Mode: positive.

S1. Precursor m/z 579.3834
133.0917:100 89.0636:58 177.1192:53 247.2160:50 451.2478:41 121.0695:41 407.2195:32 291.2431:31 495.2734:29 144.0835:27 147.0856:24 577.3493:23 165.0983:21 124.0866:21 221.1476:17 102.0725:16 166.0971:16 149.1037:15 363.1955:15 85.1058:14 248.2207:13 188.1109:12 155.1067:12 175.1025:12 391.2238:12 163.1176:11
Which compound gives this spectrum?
Fragments with one fitting formula: 166.0971 C8H12N3O+, 124.0866 C6H10N3+. Formula: undetermined. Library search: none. Elutes at 6.9 min.

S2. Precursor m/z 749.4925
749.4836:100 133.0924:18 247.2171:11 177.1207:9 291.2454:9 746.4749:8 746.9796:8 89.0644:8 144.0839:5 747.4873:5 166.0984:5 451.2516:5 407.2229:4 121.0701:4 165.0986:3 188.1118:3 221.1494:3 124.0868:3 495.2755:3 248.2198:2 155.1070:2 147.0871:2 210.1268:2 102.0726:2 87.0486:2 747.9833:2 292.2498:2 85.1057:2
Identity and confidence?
Fragments with one fitting formula: 155.1070 C9H15O2+, 124.0868 C6H10N3+. Formula: undetermined. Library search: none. Elutes at 6.9 min.

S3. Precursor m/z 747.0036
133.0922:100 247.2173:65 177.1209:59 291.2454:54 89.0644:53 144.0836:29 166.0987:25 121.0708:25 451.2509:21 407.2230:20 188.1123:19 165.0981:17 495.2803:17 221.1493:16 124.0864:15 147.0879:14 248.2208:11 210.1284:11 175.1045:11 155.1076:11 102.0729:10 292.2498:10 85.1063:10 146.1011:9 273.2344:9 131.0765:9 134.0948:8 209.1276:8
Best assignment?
Fragments with one fitting formula: 155.1076 C9H15O2+, 124.0864 C6H10N3+. Formula: undetermined. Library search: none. Elutes at 6.9 min.

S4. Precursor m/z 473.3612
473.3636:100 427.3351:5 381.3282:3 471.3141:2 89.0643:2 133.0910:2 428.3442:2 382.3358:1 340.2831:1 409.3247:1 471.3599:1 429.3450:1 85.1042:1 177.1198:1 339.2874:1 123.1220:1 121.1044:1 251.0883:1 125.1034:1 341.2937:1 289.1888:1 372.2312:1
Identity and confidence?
Tentative composition C30H49O4+. This scan alone may not settle the call. Elutes at 7.2 min.

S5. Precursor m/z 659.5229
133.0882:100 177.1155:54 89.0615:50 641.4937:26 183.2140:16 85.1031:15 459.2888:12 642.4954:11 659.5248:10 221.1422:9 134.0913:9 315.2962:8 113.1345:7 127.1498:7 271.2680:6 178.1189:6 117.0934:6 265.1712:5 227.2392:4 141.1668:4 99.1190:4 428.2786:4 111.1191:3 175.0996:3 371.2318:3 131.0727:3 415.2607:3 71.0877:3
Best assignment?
Tentative composition C39H72NaO6+. This spectrum alone may not be enough to confirm it. Much of the strong signal is not assigned to this ion. Elutes at 7.4 min.

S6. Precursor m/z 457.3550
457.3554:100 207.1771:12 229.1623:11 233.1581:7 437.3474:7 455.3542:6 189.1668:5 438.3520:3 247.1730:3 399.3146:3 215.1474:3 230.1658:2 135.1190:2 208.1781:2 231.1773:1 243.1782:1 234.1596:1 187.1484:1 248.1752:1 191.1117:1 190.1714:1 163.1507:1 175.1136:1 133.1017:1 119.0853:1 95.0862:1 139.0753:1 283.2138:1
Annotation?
Fragments with one fitting formula: 133.1017 C10H13+, 119.0853 C9H11+, 95.0862 C7H11+. Formula: undetermined. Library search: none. Elutes at 7.6 min.

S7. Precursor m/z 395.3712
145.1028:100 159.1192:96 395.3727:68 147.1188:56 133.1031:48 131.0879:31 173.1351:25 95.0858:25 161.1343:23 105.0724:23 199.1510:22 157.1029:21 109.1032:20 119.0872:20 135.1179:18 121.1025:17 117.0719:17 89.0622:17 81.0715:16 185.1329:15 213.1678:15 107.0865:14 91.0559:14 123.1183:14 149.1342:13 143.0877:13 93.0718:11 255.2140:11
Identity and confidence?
Fragments with one fitting formula: 107.0865 C8H11+, 95.0858 C7H11+. Formula: undetermined. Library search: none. Elutes at 7.8 min.

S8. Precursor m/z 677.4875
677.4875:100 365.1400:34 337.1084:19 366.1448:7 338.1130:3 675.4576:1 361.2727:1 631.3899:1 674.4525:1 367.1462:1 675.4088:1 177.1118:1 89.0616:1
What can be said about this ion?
Tentative formulas, best first: C35H70N2O8P+, score 0.47. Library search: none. Elutes at 7.8 min.

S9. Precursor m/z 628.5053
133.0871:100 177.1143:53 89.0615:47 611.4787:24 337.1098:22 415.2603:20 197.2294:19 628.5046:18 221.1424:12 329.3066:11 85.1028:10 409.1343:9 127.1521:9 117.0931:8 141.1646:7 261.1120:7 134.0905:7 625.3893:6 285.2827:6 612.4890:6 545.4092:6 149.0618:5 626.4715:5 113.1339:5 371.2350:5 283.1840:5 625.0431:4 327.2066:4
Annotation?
Precursor loses NH3 to 611.4787. Fragments with one fitting formula: 141.1646 C10H21+. Formula: undetermined. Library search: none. Elutes at 7.8 min.

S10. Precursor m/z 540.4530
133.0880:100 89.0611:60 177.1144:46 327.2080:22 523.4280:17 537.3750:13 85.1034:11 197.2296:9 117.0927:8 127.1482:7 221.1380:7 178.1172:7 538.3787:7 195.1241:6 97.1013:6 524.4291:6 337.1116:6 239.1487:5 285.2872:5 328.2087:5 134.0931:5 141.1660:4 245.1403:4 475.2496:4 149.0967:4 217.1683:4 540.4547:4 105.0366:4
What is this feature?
Precursor loses NH3 to 523.4280. Fragments with one fitting formula: 127.1482 C9H19+, 97.1013 C7H13+. Formula: undetermined. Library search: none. Elutes at 7.9 min.

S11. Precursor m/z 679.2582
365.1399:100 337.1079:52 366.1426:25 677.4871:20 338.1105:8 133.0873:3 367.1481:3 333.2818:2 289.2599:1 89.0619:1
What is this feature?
Tentative formulas, best first: C33H43O15+, score 0.31. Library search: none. Elutes at 8.0 min.

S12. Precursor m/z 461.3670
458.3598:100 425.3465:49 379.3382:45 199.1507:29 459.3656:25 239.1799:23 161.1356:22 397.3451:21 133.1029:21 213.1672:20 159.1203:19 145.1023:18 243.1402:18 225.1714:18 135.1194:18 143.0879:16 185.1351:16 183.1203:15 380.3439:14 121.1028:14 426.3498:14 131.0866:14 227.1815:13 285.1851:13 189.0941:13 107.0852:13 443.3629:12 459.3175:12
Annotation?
Precursor loses 2 H2O to 425.3465. Fragments with one fitting formula: 107.0852 C8H11+. Formula: undetermined. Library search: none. Elutes at 8.0 min.

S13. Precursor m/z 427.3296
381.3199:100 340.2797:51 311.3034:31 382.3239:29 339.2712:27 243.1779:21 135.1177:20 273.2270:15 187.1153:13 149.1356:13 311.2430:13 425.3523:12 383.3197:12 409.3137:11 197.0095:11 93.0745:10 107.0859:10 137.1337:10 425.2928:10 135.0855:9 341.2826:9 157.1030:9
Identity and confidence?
Fragments with one fitting formula: 135.1177 C10H15+, 107.0859 C8H11+. Formula: undetermined. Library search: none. Elutes at 8.0 min.

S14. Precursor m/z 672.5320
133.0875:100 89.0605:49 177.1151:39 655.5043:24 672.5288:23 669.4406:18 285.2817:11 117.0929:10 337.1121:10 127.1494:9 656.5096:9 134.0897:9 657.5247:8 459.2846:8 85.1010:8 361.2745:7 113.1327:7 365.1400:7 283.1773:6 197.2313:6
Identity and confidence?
Precursor loses NH3 to 655.5043. Fragments with one fitting formula: 113.1327 C8H17+, 89.0605 C4H9O2+, 85.1010 C6H13+. Possible markers: 89.0605 (polyethylene glycol unit). Formula: undetermined. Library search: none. Elutes at 8.1 min.

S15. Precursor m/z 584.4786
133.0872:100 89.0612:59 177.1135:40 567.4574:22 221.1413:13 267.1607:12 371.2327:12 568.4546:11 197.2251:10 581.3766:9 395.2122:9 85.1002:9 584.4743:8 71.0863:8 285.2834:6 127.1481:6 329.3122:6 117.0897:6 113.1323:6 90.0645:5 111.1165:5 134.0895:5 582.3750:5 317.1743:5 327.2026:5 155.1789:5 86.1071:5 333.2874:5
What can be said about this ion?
Fragments with one fitting formula: 127.1481 C9H19+, 113.1323 C8H17+, 111.1165 C8H15+, 71.0863 C5H11+. Formula: undetermined. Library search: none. Elutes at 8.1 min.

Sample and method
Organism or sample type: Homo sapiens
Instrument: maXis
Preparation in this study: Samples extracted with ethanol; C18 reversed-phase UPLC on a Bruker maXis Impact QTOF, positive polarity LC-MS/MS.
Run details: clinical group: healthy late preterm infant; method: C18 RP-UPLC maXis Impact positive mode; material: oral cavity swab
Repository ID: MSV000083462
